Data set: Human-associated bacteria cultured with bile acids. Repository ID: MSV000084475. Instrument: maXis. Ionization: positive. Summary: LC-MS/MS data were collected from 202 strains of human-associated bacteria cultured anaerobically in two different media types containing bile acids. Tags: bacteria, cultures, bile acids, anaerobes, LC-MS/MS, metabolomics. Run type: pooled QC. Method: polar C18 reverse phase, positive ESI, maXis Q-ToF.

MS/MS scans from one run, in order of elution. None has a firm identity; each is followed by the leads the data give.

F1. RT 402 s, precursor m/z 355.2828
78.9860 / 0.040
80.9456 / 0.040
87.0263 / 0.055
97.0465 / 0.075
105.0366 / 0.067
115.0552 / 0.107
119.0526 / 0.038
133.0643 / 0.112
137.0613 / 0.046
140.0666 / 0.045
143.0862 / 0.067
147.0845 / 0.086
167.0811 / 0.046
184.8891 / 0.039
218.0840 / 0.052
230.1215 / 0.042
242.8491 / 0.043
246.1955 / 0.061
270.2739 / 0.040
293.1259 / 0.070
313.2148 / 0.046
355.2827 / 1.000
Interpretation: Ion formula probably C21H39O4+. A better scan would help confirm this.

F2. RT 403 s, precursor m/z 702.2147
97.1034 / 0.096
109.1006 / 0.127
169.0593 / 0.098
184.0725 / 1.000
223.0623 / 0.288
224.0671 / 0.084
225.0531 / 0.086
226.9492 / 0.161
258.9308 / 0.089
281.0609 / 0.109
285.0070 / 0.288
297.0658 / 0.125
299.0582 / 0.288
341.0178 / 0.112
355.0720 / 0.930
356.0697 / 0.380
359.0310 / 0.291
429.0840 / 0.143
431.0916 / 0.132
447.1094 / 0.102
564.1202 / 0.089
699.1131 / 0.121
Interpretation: Likely siloxane background ion. A better scan would help confirm this.

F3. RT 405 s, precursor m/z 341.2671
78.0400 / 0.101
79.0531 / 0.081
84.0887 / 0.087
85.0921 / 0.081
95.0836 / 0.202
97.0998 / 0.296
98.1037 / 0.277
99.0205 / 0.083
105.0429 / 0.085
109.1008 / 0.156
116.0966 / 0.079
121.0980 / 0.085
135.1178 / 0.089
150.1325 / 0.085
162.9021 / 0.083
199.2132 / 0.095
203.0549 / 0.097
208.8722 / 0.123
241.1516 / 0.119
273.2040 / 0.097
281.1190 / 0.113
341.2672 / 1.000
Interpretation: Ion formula probably C20H37O4+. A better scan would help confirm this.

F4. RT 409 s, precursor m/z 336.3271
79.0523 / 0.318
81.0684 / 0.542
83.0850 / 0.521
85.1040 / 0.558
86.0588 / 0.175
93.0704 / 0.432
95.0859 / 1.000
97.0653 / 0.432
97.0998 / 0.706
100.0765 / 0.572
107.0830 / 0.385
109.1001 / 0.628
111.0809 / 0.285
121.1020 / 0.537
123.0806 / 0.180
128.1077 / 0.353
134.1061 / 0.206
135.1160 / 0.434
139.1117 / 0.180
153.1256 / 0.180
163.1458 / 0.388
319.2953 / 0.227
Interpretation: C22H42NO+; most likely C22H41NO as [M+H]+. No structure assigned.

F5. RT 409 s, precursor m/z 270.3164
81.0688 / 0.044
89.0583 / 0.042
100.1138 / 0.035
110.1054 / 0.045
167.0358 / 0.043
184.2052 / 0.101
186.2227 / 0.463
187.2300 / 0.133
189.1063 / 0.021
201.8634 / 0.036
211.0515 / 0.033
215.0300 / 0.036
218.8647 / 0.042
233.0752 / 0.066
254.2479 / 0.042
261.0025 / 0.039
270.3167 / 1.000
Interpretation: Ion formula C18H40N+; adduct and structure open. Class: Organonitrogen compounds. A better scan would help confirm this.
Peak assignments: 184.2052 C12H26N+ (C6H14 lost); 186.2227 C12H28N+ (C6H12 lost); 270.3167 C18H40N+ precursor

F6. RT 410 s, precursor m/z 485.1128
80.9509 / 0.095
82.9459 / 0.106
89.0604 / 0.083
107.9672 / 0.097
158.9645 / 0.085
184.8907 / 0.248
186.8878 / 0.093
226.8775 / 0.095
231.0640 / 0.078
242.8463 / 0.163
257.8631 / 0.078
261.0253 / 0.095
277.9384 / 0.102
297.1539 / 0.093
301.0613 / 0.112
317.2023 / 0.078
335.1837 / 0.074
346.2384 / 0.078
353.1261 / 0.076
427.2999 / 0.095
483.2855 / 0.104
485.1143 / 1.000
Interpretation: Ion formula probably C23H21F3N2NaO3S+. This ion alone may not settle the call.

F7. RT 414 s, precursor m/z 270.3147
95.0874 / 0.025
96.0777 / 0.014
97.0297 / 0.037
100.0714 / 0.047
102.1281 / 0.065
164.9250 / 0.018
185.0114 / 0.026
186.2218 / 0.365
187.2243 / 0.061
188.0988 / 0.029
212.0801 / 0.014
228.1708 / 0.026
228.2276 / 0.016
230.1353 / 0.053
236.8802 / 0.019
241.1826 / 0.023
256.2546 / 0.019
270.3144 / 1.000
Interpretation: Ion formula C18H40N+; adduct and structure open. Class: Organonitrogen compounds. A better scan would help confirm this.
Peak assignments: 102.1281 C6H16N+ (C12H24 lost); 186.2218 C12H28N+ (C6H12 lost); 270.3144 C18H40N+ precursor

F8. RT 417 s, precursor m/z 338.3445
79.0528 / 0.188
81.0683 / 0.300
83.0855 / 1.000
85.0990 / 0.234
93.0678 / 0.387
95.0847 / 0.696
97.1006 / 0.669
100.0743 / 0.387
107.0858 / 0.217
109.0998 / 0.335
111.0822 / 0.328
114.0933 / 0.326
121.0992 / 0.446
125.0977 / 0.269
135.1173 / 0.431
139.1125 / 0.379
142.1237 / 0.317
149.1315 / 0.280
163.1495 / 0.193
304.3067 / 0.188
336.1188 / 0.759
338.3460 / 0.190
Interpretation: Low-mass fragments fit 139.1125 C9H15O+, 135.1173 C10H15+, 107.0858 C8H11+, 97.1006 C7H13+, 95.0847 C7H11+, 83.0855 C6H11+. No formula scored well. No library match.

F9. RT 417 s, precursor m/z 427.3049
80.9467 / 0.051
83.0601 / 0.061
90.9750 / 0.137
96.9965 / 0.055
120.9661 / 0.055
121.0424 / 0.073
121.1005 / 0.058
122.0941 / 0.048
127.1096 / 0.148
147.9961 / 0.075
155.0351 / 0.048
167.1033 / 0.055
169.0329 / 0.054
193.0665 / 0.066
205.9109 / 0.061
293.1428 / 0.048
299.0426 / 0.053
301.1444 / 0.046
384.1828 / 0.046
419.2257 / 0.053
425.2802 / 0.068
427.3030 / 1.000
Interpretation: Low-mass fragments fit 121.1005 C9H13+, 83.0601 C4H7N2+. No formula scored well. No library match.
